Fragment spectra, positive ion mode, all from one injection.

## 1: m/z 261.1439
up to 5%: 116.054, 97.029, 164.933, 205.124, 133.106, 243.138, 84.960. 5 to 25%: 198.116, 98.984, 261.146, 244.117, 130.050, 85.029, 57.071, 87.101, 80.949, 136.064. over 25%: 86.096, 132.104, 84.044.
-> Tentatively gamma-Glutamylleucine, CC(C)CC(NC(=O)CCC(N)C(=O)O)C(=O)O or a related isomer (C11H20N2O5, [M+H]+). Class: Carboxylic acids and derivatives. Confidence 0.56. RT = 56 s.
Candidates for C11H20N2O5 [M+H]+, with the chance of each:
- gamma-Glutamylleucine, CC(C)CC(NC(=O)CCC(N)C(=O)O)C(=O)O (0.56)
- gamma-Glu-Ile, CCC(C)C(NC(=O)CCC(N)C(=O)O)C(=O)O (0.15)
- 2-[[(4S)-4-amino-4-carboxybutanoyl]amino]hexanoic acid, CCCCC(NC(=O)CCC(N)C(=O)O)C(=O)O (0.08)
- other (0.21)
Peak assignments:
- 57.071 = C4H9+
- 84.044 = C4H6NO+ loss of C7H15NO4
- 85.029 = C4H5O2+ loss of C7H16N2O3
- 86.096 = C5H12N+ loss of C6H9NO5
- 130.050 = C5H8NO3+ loss of C6H13NO2
- 244.117 = C11H18NO5+ loss of NH3
- 261.146 = C11H21N2O5+ precursor

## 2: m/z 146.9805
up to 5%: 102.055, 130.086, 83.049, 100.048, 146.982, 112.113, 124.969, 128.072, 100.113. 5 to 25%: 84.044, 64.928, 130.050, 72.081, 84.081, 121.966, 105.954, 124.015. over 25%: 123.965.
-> Likely inorganic or metal-containing ion. Confidence 0.80. RT = 85 s

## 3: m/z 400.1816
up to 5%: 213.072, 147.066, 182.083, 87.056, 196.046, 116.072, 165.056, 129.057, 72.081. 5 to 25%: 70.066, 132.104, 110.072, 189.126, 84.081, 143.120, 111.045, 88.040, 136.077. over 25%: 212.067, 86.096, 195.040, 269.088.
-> Ion formula probably C16H26N5O7+. Confidence 0.53. RT = 89 s.
Peak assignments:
- 70.066 = C4H8N+
- 84.081 = C5H10N+
- 86.096 = C5H12N+
- 87.056 = C3H7N2O+
- 88.040 = C3H6NO2+
- 111.045 = C6H7O2+
- 147.066 = C7H7N4+
- 189.126 = C11H15N3+•
- 195.040 = C8H7N2O4+
- 212.067 = C8H10N3O4+ loss of C8H16N2O3
- 269.088 = C10H13N4O5+ loss of C6H13NO2

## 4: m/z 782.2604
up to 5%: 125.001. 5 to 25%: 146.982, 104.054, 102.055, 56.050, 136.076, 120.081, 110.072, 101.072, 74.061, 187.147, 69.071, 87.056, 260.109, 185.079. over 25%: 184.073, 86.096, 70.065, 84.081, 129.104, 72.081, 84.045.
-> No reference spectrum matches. No formula scored well. Low-mass fragments fit 136.076 C8H10NO+, 120.081 C8H10N+, 102.055 C4H8NO2+, 101.072 C4H9N2O+, 87.056 C3H7N2O+, 86.096 C5H12N+, 84.081 C5H10N+, 84.045 C4H6NO+, 74.061 C3H8NO+, 72.081 C4H10N+, 70.065 C4H8N+, 69.071 C5H9+, 56.050 C3H6N+. RT = 142 s

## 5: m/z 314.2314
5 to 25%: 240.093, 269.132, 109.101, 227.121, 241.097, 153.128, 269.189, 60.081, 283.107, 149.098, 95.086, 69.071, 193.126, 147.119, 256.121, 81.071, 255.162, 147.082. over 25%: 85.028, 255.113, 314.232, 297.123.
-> Ion formula probably C17H32NO4+. Some main peaks are unassigned, so the spectrum may be mixed. RT = 148 s

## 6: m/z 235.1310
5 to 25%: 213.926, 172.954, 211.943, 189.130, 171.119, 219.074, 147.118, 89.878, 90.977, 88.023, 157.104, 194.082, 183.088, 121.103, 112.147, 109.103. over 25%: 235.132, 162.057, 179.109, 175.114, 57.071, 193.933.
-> Ion formula probably C12H20NaO3+. Another ion of the same compound would help confirm this. RT = 159 s

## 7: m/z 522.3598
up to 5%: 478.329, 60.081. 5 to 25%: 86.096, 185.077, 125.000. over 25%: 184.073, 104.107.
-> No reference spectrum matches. No formula scored well. Low-mass fragments fit 104.107 C5H14NO+, 86.096 C5H12N+. RT = 219 s

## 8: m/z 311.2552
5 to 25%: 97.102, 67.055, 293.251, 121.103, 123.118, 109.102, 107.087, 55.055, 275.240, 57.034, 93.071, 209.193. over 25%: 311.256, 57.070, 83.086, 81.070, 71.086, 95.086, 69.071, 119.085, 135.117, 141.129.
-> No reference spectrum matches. No formula scored well. Low-mass fragments fit 109.102 C8H13+, 107.087 C8H11+, 97.102 C7H13+, 95.086 C7H11+, 93.071 C7H9+, 83.086 C6H11+, 81.070 C6H9+, 71.086 C5H11+, 69.071 C5H9+, 67.055 C5H7+, 57.070 C4H9+, 57.034 C3H5O+, 55.055 C4H7+. RT = 274 s

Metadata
Source: Mus musculus
Instrument: Q-Exactive
Preparation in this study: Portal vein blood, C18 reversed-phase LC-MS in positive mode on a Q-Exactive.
Medium: high-fat diet
Method: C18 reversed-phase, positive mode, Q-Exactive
Latitude and longitude as deposited: 32.84 N, 117.26 W
Material: portal vein blood
Treatment: intermittent hypoxia (IHH)
Time: 6 weeks
Genotype: LDLR knockout
Project: Mouse Blood Metabolites
Repository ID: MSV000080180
